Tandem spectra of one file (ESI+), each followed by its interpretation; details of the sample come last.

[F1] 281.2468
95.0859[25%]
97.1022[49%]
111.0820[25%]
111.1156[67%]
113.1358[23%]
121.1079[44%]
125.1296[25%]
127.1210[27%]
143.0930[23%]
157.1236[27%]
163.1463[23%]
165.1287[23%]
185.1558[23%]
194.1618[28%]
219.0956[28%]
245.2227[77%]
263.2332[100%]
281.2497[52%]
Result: Composition C18H33O2+; not identified further. Retention time: 6.1 min.

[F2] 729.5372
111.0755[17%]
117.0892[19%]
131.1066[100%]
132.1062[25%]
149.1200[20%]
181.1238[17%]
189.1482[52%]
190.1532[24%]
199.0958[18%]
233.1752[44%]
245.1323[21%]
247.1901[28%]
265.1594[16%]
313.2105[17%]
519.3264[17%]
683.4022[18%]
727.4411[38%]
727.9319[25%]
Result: Composition C37H77O13+; not identified further. A better scan would help confirm this. Retention time: 6.3 min.

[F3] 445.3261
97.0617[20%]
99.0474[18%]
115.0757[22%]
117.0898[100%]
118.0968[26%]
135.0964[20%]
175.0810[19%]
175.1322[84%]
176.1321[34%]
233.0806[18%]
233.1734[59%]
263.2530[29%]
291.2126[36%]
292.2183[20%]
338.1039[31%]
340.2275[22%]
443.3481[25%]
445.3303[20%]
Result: By mass alone: 118.0968 C4H12N3O+. No formula scored well. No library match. Retention time: 6.4 min.

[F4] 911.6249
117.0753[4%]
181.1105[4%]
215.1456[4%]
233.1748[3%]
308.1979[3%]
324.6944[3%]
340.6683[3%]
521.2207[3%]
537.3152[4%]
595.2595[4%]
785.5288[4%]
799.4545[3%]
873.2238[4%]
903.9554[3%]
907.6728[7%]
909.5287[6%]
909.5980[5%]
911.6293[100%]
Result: Composition C45H92NaO16+; not identified further. Another ion of the same compound would help confirm this. Retention time: 6.4 min.

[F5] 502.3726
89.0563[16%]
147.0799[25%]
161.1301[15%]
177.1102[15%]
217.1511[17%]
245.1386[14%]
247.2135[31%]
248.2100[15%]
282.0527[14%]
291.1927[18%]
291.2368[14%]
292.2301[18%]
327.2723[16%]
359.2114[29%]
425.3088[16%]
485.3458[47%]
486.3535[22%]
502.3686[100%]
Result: Neutral losses: NH3 to 485.3458. No formula scored well. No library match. Retention time: 6.5 min.

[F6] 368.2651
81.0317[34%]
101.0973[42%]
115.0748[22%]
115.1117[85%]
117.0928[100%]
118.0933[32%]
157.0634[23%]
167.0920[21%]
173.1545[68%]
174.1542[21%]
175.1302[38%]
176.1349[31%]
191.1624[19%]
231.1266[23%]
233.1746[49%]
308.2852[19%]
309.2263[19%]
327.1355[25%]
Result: By mass alone: 117.0928 C6H13O2+. Tentative formulas, best first: C17H38NO7+ 0.12. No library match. Retention time: 7.1 min.

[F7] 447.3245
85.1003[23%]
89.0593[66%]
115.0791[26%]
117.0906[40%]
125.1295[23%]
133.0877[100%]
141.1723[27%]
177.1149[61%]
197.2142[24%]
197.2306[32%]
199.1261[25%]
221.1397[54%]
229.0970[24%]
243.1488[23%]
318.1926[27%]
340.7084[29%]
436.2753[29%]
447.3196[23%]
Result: By mass alone: 89.0593 C4H9O2+, 85.1003 C6H13+. Often a marker: 89.0593 (polyethylene glycol unit); isomers are possible. No formula scored well. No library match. Retention time: 7.2 min.

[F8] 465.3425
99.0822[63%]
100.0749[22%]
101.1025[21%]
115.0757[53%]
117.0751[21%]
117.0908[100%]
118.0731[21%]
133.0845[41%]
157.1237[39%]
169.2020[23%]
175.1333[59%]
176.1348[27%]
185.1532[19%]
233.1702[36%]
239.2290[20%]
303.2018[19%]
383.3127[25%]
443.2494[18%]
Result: Ion formula probably C24H49O8+. Retention time: 7.5 min.

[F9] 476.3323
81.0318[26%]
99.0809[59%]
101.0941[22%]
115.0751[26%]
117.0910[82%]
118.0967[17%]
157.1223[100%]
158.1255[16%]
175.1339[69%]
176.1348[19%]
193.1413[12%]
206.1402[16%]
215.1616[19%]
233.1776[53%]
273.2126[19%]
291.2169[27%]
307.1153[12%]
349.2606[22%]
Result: Tentative formulas, best first: C23H46N3O7+ 0.09. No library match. Retention time: 7.5 min.

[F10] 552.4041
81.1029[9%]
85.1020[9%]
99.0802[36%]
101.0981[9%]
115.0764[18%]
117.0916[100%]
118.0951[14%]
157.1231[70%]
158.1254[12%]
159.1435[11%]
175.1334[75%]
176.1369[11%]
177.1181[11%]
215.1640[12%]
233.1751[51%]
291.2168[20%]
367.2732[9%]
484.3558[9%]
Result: By mass alone: 101.0981 C6H13O+, 85.1020 C6H13+. No formula scored well. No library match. Retention time: 8.1 min.

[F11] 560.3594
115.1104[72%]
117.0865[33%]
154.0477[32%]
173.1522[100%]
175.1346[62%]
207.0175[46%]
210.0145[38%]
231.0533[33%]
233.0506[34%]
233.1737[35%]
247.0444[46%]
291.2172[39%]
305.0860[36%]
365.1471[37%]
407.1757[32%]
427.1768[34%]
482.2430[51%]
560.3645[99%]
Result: Tentative formulas, best first: C32H50NO7+ 0.14. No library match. Retention time: 8.4 min.

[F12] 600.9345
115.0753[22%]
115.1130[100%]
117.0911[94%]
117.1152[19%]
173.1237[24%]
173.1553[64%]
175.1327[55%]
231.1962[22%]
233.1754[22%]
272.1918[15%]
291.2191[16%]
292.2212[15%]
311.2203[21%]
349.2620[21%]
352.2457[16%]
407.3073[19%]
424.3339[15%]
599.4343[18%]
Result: By mass alone: 117.1152 C4H13N4+. No formula scored well. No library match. Retention time: 8.8 min.

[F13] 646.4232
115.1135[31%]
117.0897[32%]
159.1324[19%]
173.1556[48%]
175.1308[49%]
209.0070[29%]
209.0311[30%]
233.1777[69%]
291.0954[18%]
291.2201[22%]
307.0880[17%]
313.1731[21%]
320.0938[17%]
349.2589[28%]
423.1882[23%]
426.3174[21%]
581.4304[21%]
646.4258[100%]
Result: By mass alone: 173.1556 C10H21O2+, 115.1135 C7H15O+. No formula scored well. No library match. Retention time: 8.9 min.

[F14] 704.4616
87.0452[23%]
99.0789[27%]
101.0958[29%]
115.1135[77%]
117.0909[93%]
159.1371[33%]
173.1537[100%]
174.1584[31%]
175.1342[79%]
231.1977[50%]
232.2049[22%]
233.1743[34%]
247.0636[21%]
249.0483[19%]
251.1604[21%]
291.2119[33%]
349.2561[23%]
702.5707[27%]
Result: By mass alone: 115.1135 C7H15O+, 87.0452 C4H7O2+. No formula scored well. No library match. Retention time: 9.3 min.

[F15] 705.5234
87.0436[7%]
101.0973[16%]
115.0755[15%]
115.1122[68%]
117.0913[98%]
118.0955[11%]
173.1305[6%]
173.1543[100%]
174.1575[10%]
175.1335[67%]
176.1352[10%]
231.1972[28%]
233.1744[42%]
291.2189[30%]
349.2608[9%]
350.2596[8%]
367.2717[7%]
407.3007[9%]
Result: By mass alone: 87.0436 C4H7O2+. No formula scored well. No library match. Retention time: 9.3 min.

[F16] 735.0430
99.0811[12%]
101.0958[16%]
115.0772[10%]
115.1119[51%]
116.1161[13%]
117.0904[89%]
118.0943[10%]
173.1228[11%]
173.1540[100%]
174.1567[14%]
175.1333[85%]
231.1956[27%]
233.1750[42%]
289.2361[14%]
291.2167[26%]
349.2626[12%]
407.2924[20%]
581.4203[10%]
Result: By mass alone: 115.0772 C6H11O2+. No formula scored well. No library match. Retention time: 9.5 min.

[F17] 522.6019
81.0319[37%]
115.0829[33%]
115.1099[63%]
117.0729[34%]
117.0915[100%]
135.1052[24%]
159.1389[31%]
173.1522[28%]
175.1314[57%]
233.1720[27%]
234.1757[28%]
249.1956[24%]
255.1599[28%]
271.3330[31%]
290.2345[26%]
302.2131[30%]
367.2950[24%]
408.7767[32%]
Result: Ion formula probably C36H76N+. A better scan would help confirm this. Much of the strong signal is not assigned to this ion. Retention time: 9.8 min.

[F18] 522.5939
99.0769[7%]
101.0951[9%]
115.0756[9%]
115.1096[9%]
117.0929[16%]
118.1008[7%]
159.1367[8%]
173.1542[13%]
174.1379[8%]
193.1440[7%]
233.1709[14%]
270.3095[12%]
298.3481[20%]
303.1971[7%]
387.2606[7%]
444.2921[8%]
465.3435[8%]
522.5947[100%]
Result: Ion formula probably C36H76N+. A better scan would help confirm this. Retention time: 9.8 min.

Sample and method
Species: Homo sapiens
Acquired on: maXis
Study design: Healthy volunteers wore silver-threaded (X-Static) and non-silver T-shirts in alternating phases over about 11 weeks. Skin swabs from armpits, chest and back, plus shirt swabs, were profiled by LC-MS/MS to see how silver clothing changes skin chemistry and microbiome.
Material: skin swab, armpit
Method: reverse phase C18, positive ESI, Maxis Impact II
Clinical group: healthy
Time: Week 11
Project: Lululemon clothes study
